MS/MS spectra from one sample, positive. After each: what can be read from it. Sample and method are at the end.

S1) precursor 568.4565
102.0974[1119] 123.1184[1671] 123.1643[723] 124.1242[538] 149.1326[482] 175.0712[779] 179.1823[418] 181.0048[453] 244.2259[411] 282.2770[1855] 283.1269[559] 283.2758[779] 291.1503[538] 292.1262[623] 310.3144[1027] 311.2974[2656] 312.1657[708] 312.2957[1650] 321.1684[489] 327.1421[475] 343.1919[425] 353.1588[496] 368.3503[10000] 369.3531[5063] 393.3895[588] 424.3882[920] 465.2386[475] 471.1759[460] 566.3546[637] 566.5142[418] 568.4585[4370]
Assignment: Ion formula probably C33H62NO6+. This scan alone may not settle the call. tR 540 s.

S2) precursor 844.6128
81.0772[481] 86.1033[429] 104.0648[333] 184.0741[10000](C5H15NO4P+) 185.0842[940] 284.0198[359] 325.1409[322] 422.0548[326] 560.3528[411] 638.9648[314] 657.5605[344] 660.6013[318] 667.5247[403] 783.5149[422] 784.5505[622] 785.5450[1292](C47H78O7P+ loss of C3H9N) 786.5447[466](C46H77NO7P+ loss of C4H10) 787.5973[303] 841.6733[352] 842.6067[1136] 844.6210[847](precursor)
Assignment: Tentatively the lipid PC O-42:8 (C50H86NO7P, [M+H]+). This scan alone may not settle the call. tR 545 s.

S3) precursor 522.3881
84.0833[856] 131.0846[653](C10H11+) 161.0949[524](C11H13O+) 165.1621[1067] 184.0751[1306] 208.1063[754] 240.1351[690](C9H23NO4P+) 307.1559[626] 335.1737[626] 349.3087[552] 350.3786[10000](C24H48N+) 351.3829[2014] 364.2547[644] 368.3891[2484](C24H50NO+) 369.3881[818] 380.2061[892] 407.2169[607] 448.3529[911](C24H51NO4P+ loss of C3H6O2) 504.4142[524] 519.4062[533] 522.3870[671](precursor)
Assignment: Probably LPE O-22:1, C27H56NO6P, as [M+H]+. This scan alone may not settle the call. tR 552 s.

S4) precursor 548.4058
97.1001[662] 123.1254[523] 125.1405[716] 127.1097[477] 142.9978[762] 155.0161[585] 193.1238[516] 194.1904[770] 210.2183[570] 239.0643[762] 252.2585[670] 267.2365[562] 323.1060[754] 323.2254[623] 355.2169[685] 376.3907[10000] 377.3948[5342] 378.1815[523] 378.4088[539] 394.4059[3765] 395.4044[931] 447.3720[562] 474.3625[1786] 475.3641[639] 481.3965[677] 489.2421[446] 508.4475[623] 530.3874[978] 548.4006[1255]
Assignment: Ion formula probably C29H59NO6P+. This scan alone may not settle the call. tR 554 s.

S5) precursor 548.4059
95.0875[396] 97.1060[338] 101.0743[302] 155.0152[1215] 376.3912[10000](C26H50N+) 377.3963[3635] 378.4020[421] 394.3978[2147] 395.4052[858] 396.4110[305] 474.3705[614](C26H53NO4P+ loss of C3H6O2) 475.3690[546] 530.3982[652](C29H57NO5P+ loss of H2O) 548.4141[609]
Assignment: Ion formula probably C29H59NO6P+. This scan alone may not settle the call. tR 555 s.

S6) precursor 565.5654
104.1120[2009] 125.0428[681] 129.0597[1191] 131.9961[665] 157.0853[640] 184.0728[583] 265.1733[511] 267.1509[924] 281.2985[1312] 282.2789[4910](C18H36NO+) 283.2811[1434] 284.2823[535] 299.3044[1361](C18H39N2O+) 301.3089[794](C19H41O2+) 309.3281[3040] 310.3093[10000](C20H40NO+) 311.3170[859] 327.3323[908] 357.1452[470] 521.4807[826] 563.4050[462]
Assignment: Likely N-[2-(hexadecanoylamino)ethyl]octadecanamide, CCCCCCCCCCCCCCCCCC(=O)NCCNC(=O)CCCCCCCCCCCCCCC or a close isomer (C36H72N2O2, [M+H]+). Likely class: Fatty Acyls. This scan alone may not settle the call. tR 561 s.
Possible structures for C36H72N2O2 [M+H]+ (probability): 0.74 N-[2-(hexadecanoylamino)ethyl]octadecanamide, CCCCCCCCCCCCCCCCCC(=O)NCCNC(=O)CCCCCCCCCCCCCCC; 0.26 something else

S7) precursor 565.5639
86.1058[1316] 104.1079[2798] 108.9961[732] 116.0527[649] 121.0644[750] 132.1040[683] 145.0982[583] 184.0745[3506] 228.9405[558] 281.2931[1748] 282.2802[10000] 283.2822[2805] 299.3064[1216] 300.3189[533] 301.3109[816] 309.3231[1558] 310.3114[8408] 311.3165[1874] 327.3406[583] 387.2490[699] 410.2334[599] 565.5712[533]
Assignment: Formula candidates: C36H73N2O2+ (score 0.43, explains 53%). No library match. tR 563 s.

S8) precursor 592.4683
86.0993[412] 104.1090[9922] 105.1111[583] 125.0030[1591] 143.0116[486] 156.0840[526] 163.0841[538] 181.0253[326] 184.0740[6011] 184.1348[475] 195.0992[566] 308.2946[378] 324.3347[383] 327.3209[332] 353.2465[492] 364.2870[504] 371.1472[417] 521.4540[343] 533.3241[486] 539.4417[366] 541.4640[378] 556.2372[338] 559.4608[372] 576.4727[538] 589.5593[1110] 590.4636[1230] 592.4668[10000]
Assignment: The ion is C32H67NO6P+. This scan alone may not settle the call. tR 565 s.

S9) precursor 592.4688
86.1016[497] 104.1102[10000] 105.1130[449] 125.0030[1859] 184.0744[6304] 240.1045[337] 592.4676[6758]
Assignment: The ion is C32H67NO6P+. This scan alone may not settle the call. tR 566 s.

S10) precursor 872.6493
146.9800[1066] 184.0746[10000](C12H10NO+) 186.0742[546] 262.2533[616](C18H32N+) 263.2509[430] 289.0759[629] 337.1709[411] 341.3090[552] 397.1935[572] 465.3539[540] 516.4813[508] 601.5125[424] 664.5875[366] 688.5773[385] 749.5045[417] 760.5958[437](C46H83NO5P+) 814.5905[424] 815.5791[1111](C48H82NO7P+•) 815.6349[398] 816.5812[931] 817.5923[668] 853.8557[392] 870.6173[417] 872.6445[1875](precursor)
Assignment: Ion formula probably C52H91NO7P+. tR 568 s.

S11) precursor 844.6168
123.0416[387] 125.0043[499] 146.9821[674](C2H5NaO4P+) 184.0728[10000] 185.0764[507] 186.0739[479](C6H13NNaO4+) 337.1691[439] 389.3126[511] 467.2470[311] 527.3233[319] 600.4982[359] 639.6072[391] 661.5523[930] 785.5366[1333] 786.5417[638] 789.6028[455] 842.6129[379] 842.6727[475] 844.6279[1425](precursor)
Assignment: Ion formula probably C48H88NNaO7P+. tR 570 s.

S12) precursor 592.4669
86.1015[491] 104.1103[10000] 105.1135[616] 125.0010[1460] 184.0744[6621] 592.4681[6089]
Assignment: Ion formula probably C32H67NO6P+. This scan alone may not settle the call. tR 570 s.

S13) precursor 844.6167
111.1229[427] 121.1051[356] 133.1027[467] 146.9854[854] 184.0739[10000](C5H15NO4P+) 185.0755[712] 211.1893[383] 495.3971[347] 549.4475[396] 614.4547[356] 657.5610[565] 662.5489[525] 663.5590[338] 784.5195[467] 785.5294[1312] 786.5428[316] 787.5571[352] 789.6127[320] 841.5809[418] 842.7019[400]
Assignment: Tentatively the lipid PC O-42:8 (C50H86NO7P, [M+H]+). tR 573 s.

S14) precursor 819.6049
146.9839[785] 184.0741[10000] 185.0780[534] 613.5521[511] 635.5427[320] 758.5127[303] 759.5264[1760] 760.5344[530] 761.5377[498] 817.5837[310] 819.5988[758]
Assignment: Tentatively the lipid PC O-40:7 (C48H84NO7P, [M+H]+). The selected precursor is its M+1 isotope peak. tR 575 s.

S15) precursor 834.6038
94.0784[380] 104.1098[435] 111.0121[495] 119.0857[550](C9H11+) 125.0531[620] 137.1345[485] 146.9816[515] 165.1290[400] 184.0739[10000](C5H15NO4P+) 185.1345[385] 203.1829[500] 207.9984[410] 341.2989[670] 361.2735[2534](C23H37O3+) 362.2757[455] 363.2749[580] 416.1765[465] 472.3528[765](C26H51NO4P+) 474.3770[640] 497.1597[565] 561.3307[520](C32H50O6P+) 648.5574[430](C40H74NO5+) 649.5304[1010] 649.6149[470] 650.5129[865] 651.5254[1925] 651.6110[660] 652.5340[910] 766.5652[415] 773.5137[675] 775.5228[1070](C45H76O8P+ loss of C3H9N) 775.9991[400] 776.5942[1290](C46H83NO6P+ loss of C2H2O2) 831.7040[520] 832.5887[1200] 834.6045[2350](precursor)
Assignment: Likely formula C48H84NO8P ([M+H]+, ion C48H85NO8P+). This scan alone may not settle the call. tR 576 s.

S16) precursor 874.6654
86.1024[301] 147.0767[350] 182.1209[308] 184.0741[10000](C5H15NO4P+) 184.1873[308] 813.5845[346] 814.5745[410] 815.5861[440] 816.6003[312] 817.6003[1027](C48H84NO7P+•) 872.6481[609] 874.6769[970](precursor)
Assignment: Tentatively the lipid PC O-44:7 (C52H92NO7P, [M+H]+). This scan alone may not settle the call. tR 577 s.

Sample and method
Organism: Homo sapiens
MS platform: maXis
Preparation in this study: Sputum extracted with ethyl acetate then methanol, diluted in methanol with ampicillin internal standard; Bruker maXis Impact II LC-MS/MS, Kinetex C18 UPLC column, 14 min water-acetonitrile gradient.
This injection: clinical group: cystic fibrosis; extract: ethyl acetate and methanol; method: Bruker maXis Impact II, C18 reversed-phase LC-MS/MS; material: sputum
Dataset: Longitudinal CF Sputum Samples
Accession: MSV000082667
